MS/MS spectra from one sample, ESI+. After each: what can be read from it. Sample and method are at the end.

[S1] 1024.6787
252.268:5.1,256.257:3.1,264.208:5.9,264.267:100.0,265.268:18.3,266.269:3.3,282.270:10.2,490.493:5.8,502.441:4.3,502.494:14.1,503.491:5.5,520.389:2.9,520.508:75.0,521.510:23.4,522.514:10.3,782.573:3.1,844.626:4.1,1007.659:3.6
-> [M+H]+ of C52H97NO18; a weak lead is iGb3Cer d18:1/16:0, CCCCCCCCCCCCCC=CC(O)C(COC1OC(CO)C(OC2OC(CO)C(O)C(OC3OC(CO)C(O)C(O)C3O)C2O)C(O)C1O)NC(=O)CCCCCCCCCCCCCCC or something close to it. Some main peaks are unassigned, so the spectrum may be mixed. It comes off at 489 s.

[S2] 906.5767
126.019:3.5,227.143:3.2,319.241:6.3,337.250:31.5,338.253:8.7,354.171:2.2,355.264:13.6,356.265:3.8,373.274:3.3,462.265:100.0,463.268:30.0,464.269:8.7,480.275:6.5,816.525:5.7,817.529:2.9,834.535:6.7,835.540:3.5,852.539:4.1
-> Tentatively CC(CCC(=O)OC1CCC2(C)C(C1)CC(O)C1C2CC(O)C2(C)C(C(C)CCC(=O)NCCS(=O)(=O)O)CCC12)C1CCC2C3C(O)CC4CC(O)CCC4(C)C3CC(O)C12C (C50H83NO11S, [M+H]+). It comes off at 388 s.
Peak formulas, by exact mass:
337.250 C24H33O+
834.535 C50H76NO7S+ (H8O4 lost)
852.539 C50H78NO8S+ (3 H2O lost)
Candidates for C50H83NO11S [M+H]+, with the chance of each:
CC(CCC(=O)OC1CCC2(C)C(C1)CC(O)C1C2CC(O)C2(C)C(C(C)CCC(=O)NCCS(=O)(=O)O)CCC12)C1CCC2C3C(O)CC4CC(O)CCC4(C)C3CC(O)C12C, p=68%
CC(CCC(=O)NCCS(=O)(=O)OC1CCC2(C)C(C1)CC(O)C1C2CC(O)C2(C)C(C(C)CCC(=O)O)CCC12)C1CCC2C3C(O)CC4CC(O)CCC4(C)C3CC(O)C12C, p=12%
other, p=20%

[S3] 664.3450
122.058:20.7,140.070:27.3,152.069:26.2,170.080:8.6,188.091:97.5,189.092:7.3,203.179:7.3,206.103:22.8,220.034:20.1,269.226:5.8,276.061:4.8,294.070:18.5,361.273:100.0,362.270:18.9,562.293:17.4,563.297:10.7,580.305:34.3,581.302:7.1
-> Ion C31H55NO12P+, likely [M+H]+ of C31H54NO12P; structure open. It comes off at 337 s.
Peak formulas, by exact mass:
122.058 C7H8NO+
140.070 C7H10NO2+
152.069 C8H10NO2+
170.080 C8H12NO3+
188.091 C8H14NO4+
203.179 C15H23+
206.103 C8H16NO5+
220.034 C7H11NO5P+
269.226 C20H29+
276.061 C10H15NO6P+
361.273 C23H37O3+
563.297 C27H48O10P+
581.302 C27H50O11P+ (C4H5NO lost)
Candidates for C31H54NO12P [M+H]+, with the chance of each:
CCCCCC=CCC=CCC=CCC=CCCCC(=O)OC(CO)COP(=O)(O)OCCNCC1(O)OCC(O)C(O)C1O (in silico), p=16%
CCCCCC=CCC=CCC=CCC=CCCCC(=O)OCC(O)COP(=O)(O)OCCNCC1(O)OCC(O)C(O)C1O (in silico), p=5%
other, p=79%

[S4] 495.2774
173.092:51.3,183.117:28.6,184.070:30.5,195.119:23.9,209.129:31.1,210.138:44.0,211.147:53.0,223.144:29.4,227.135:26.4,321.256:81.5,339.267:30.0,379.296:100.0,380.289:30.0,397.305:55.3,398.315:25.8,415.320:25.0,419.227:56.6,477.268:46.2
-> Precursor loses H2O to 477.268, SO3 to 415.320. Formula: undetermined. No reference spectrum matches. It comes off at 327 s.

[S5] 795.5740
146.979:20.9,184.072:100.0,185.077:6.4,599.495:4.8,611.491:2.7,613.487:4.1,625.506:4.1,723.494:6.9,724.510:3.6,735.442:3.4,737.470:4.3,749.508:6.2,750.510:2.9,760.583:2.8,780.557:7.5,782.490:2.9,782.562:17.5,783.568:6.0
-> Ion formula probably C45H81NO8P+. It comes off at 495 s.

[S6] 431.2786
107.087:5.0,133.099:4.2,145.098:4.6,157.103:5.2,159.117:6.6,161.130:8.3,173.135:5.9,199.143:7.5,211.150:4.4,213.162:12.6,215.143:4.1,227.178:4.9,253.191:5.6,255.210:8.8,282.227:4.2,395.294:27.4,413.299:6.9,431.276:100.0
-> Ion formula probably C24H40NaO5+. This ion alone may not settle the call. It comes off at 342 s.
Peak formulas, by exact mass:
159.117 C12H15+
215.143 C15H19O+
227.178 C17H23+
255.210 C19H27+
431.276 precursor

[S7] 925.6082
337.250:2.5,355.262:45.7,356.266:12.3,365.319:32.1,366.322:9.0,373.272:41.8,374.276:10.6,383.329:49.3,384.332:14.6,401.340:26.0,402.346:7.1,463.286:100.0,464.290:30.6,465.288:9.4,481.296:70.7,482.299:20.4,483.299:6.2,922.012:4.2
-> A weak lead: LPC O-14:1, C22H46NO6P, [2M+Na]+. This ion alone may not settle the call. It comes off at 315 s.

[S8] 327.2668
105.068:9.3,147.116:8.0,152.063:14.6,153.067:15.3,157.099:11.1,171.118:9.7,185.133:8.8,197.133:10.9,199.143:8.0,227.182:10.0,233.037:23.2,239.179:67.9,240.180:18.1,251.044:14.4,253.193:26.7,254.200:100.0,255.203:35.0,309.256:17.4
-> The ion is C23H35O+. Likely class: Steroids and steroid derivatives. This scan alone may not settle the call. It comes off at 358 s.
Peak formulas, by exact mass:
105.068 C8H9+
147.116 C11H15+
153.067 C12H9+
157.099 C12H13+
185.133 C14H17+
197.133 C15H17+
239.179 C18H23+ (C5H12O lost)
253.193 C19H25+ (C4H10O lost)
309.256 C23H33+ (H2O lost)
Candidates, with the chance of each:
CC(=O)C(C)C1CCC2C3CC=C4CC(O)CCC4(C)C3CCC12C as [M+H-H2O]+, p=12%
CC(=O)C(C)C1CCC2C3CCC4CC(O)CCC4(C)C3CC(O)C12C as [M+H-2H2O]+ (in silico), p=10%
C=C=CC(O)C1CCC2C3CCC4CC(O)CCC4(C)C3CCC12C as [M+H-H2O]+, p=3%
other, p=75%

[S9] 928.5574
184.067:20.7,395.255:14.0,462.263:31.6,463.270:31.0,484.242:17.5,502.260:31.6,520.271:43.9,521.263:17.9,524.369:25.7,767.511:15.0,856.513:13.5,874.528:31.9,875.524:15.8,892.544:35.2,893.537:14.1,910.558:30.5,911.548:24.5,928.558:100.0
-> Tentatively CC(CCC(=O)OC1CCC2(C)C(C1)CC(O)C1C2CC(O)C2(C)C(C(C)CCC(=O)NCCS(=O)(=O)O)CCC12)C1CCC2C3C(O)CC4CC(O)CCC4(C)C3CC(O)C12C (C50H83NO11S, [M+Na]+). This ion alone may not settle the call. It comes off at 388 s.
Peak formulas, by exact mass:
521.263 C30H42NaO4S+
928.558 precursor

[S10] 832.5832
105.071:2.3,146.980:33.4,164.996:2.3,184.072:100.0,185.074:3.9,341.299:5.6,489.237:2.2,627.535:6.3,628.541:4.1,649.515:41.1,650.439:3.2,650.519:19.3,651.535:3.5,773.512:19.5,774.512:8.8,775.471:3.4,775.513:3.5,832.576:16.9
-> Ion formula probably C46H84NNaO8P+. Likely class: Glycerophospholipids. It comes off at 438 s.
Peak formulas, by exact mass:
146.980 C2H5NaO4P+
773.512 C43H75NaO8P+ (C3H9N lost)
832.576 precursor

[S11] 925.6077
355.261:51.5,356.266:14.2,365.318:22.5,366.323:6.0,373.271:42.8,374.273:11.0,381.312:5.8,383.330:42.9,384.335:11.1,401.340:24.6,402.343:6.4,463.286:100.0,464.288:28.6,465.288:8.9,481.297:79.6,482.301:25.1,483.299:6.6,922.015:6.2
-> A weak lead: LPC O-14:1, C22H46NO6P, [2M+Na]+. This ion alone may not settle the call. It comes off at 313 s.

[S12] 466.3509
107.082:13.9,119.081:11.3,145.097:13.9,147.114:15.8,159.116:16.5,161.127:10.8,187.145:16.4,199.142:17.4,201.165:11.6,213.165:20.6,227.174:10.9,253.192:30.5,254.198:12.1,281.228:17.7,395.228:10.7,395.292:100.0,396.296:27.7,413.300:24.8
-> Ion C27H48NO5+, likely [M+NH4]+ of C27H44O5; structure open. It comes off at 337 s.

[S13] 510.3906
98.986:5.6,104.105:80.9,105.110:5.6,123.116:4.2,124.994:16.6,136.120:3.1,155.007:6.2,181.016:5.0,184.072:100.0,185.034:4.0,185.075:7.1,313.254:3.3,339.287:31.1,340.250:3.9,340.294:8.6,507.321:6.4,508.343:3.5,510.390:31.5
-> Probably LPC O-18:0, C26H56NO6P, as [M+H]+. It comes off at 393 s.
Peak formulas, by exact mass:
104.105 C5H14NO+
123.116 C9H15+
184.072 C5H15NO4P+
185.034 C8H10O3P+
510.390 precursor

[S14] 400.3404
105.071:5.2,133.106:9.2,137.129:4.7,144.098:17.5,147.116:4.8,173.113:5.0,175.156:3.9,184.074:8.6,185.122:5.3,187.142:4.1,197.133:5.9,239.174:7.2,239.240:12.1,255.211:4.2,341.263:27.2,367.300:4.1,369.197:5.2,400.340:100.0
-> Fragments with one fitting formula: 147.116 C11H15+. Formula: undetermined. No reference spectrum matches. It comes off at 357 s.

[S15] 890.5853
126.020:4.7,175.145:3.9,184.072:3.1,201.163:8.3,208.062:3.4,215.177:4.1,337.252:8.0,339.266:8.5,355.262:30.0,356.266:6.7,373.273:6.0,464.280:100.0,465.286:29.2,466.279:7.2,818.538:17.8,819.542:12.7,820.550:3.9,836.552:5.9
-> Ion C50H84NO10S+, likely [M+H]+ of C50H83NO10S; structure open. Likely class: Steroids and steroid derivatives. It comes off at 429 s.
Peak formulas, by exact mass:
126.020 C2H8NO3S+
201.163 C15H21+
215.177 C16H23+
339.266 C24H35O+
818.538 C50H76NO6S+ (H8O4 lost)
819.542 C47H79O9S+ (C3H5NO lost)
836.552 C50H78NO7S+ (3 H2O lost)
Candidates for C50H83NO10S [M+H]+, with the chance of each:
CC(CCC(=O)NCCS(=O)(=O)O)C1CCC2C3C(O)CC4CC(OC(=O)CCC(C)C5CCC6C7C(O)CC8CC(O)CCC8(C)C7CC(O)C56C)CCC4(C)C3CCC12C, p=22%
CC(CCC(=O)NCCS(=O)(=O)O)C1CCC2C3CCC4CC(OC(=O)CCC(C)C5CCC6C7C(O)CC8CC(O)CCC8(C)C7CC(O)C56C)CCC4(C)C3CC(O)C12C (in silico), p=4%
other, p=74%

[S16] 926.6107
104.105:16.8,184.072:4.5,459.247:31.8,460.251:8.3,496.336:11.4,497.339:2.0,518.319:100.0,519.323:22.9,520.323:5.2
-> Ion formula probably C50H89NO12P+. It comes off at 354 s.
Peak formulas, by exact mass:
104.105 C5H14NO+
184.072 C5H15NO4P+
518.319 C26H49NO7P+

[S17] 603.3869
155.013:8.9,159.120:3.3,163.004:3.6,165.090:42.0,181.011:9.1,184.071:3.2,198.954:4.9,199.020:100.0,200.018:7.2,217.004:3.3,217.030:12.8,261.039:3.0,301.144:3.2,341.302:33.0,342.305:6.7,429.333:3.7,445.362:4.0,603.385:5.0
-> Ion C33H56NaO8+, likely [M+Na]+ of C33H56O8; structure open. Likely class: Steroids and steroid derivatives. It comes off at 405 s.
Peak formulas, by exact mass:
165.090 C10H13O2+
199.020 C6H8NaO6+
217.030 C6H10NaO7+
341.302 C21H41O3+
603.385 precursor

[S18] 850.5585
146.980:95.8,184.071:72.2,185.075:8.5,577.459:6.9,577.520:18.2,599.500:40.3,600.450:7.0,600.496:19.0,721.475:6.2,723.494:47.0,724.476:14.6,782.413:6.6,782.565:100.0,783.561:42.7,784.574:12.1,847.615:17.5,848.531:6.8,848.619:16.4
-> Ion formula probably C45H82NNaO10P+. This ion alone may not settle the call. It comes off at 491 s.
Peak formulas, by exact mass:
146.980 C2H5NaO4P+
577.520 C37H69O4+

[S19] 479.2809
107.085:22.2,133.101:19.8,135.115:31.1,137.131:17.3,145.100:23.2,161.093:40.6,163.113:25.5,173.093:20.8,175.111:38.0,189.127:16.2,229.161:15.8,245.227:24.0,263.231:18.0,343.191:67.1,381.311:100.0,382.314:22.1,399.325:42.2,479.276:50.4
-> Ion formula probably C27H43O5S+. Likely class: Steroids and steroid derivatives. It comes off at 396 s.
Peak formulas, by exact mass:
107.085 C8H11+
133.101 C10H13+
135.115 C10H15+
137.131 C10H17+
145.100 C11H13+
163.113 C8H19OS+
175.111 C12H15O+
189.127 C13H17O+
229.161 C13H25OS+
381.311 C27H41O+ (H2O4S lost)
399.325 C27H43O2+ (SO3 lost)
479.276 precursor
Candidates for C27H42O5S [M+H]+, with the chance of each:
CC(CCCC(C)C1CCC2C3C=CC4=CC(=O)CCC4(C)C3CCC12C)COS(=O)(=O)O (in silico), p=11%
other, p=89%

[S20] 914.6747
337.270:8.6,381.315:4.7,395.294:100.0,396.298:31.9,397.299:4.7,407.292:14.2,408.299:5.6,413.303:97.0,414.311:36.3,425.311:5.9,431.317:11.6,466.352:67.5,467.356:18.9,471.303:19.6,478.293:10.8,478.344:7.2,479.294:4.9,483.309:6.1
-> Ion C54H92NO10+, likely [2M+NH4]+ of C27H44O5; structure open. This ion alone may not settle the call. It comes off at 342 s.
Peak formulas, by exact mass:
337.270 C21H37O3+
381.315 C27H41O+
395.294 C27H39O2+
407.292 C28H39O2+
413.303 C27H41O3+
425.311 C21H45O8+
466.352 C27H48NO5+
471.303 C36H39+
478.293 C30H40NO4+
478.344 C35H44N+

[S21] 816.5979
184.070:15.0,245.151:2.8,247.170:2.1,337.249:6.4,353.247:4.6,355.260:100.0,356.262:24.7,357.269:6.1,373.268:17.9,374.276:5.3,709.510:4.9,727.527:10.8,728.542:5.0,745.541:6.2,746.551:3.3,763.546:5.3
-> Ion formula probably C48H82NO9+. This scan alone may not settle the call. It comes off at 418 s.
Peak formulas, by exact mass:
337.249 C24H33O+
353.247 C24H33O2+
355.260 C24H35O2+
373.268 C24H37O3+
727.527 C48H71O5+ (H11NO4 lost)
728.542 C44H74NO7+ (C4H8O2 lost)
745.541 C48H73O6+ (H9NO3 lost)
763.546 C48H75O7+ (2 H2O + NH3 lost)
Candidates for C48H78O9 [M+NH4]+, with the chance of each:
CC(CCC(=O)OC1CCC2(C)C(C1)CC(O)C1C2CC(O)C2(C)C(C(C)CCC(=O)O)CCC12)C1CCC2C3C(O)CC4CC(O)CCC4(C)C3CC(O)C12C, p=28%
CC(CCC(=O)OC(=O)CCC(C)C1CCC2C3C(O)CC4CC(O)CCC4(C)C3CC(O)C12C)C1CCC2C3C(O)CC4CC(O)CCC4(C)C3CC(O)C12C, p=6%
CC(CCC(=O)O)C1CCC2C3C(O)CC4CCCC(C5CC(O)CC6CC(O)C7C8CCC(C(C)CCC(=O)O)C8(C)C(O)CC7C65C)C4(C)C3CC(O)C12C, p=4%
other, p=62%

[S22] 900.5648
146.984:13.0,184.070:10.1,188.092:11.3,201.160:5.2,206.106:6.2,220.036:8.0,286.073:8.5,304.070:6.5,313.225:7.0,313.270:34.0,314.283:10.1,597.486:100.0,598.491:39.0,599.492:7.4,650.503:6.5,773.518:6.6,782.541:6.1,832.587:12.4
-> Ion formula probably C47H83NO13P+. This scan alone may not settle the call. It comes off at 503 s.
Peak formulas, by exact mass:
146.984 C4H4O4P+
188.092 C8H14NO4+
220.036 C7H11NO5P+
304.070 C15H15NO4P+
313.270 C19H37O3+
314.283 C22H36N+

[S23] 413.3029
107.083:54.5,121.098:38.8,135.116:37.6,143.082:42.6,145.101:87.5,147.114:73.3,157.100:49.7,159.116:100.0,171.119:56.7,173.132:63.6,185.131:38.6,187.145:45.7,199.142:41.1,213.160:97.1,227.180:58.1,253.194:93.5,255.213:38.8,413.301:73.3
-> Ion C27H41O3+, likely [M+H-2H2O]+ of C27H44O5; structure open. This scan alone may not settle the call. It comes off at 306 s.
Peak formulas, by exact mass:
135.116 C10H15+
145.101 C11H13+
147.114 C11H15+
157.100 C12H13+
159.116 C12H15+
173.132 C13H17+
185.131 C14H17+
253.194 C19H25+
413.301 precursor

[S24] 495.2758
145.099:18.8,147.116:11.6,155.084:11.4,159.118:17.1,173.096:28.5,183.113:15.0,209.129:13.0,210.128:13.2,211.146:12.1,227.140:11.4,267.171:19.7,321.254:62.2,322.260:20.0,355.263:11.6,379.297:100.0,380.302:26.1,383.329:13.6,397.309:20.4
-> Ion C27H43O6S+, likely [M+H-2H2O]+ of C27H46O8S; structure open. This scan alone may not settle the call. It comes off at 319 s.
Peak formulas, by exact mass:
145.099 C11H13+
147.116 C11H15+
155.084 C12H11+
159.118 C9H19S+
173.096 C12H13O+
211.146 C16H19+
227.140 C16H19O+
267.171 C19H23O+
321.254 C24H33+
379.297 C24H43OS+
397.309 C27H41O2+ (H2O4S lost)

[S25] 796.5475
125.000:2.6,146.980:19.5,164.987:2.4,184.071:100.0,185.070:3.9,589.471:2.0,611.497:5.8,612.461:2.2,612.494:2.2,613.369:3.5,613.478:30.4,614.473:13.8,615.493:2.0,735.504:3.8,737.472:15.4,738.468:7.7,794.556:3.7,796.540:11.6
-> Ion formula probably C42H80NNaO9P+. It comes off at 482 s.
Peak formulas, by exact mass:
146.980 C2H5NaO4P+
737.472 C39H71NaO9P+ (C3H9N lost)
738.468 C38H70NNaO9P+ (C4H10 lost)
796.540 precursor

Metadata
Source given for the study: animalia
Acquired on: maXis
Preparation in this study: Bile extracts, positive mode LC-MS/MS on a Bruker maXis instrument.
Material: bile
Method: positive mode LC-MS/MS, maXis
Study: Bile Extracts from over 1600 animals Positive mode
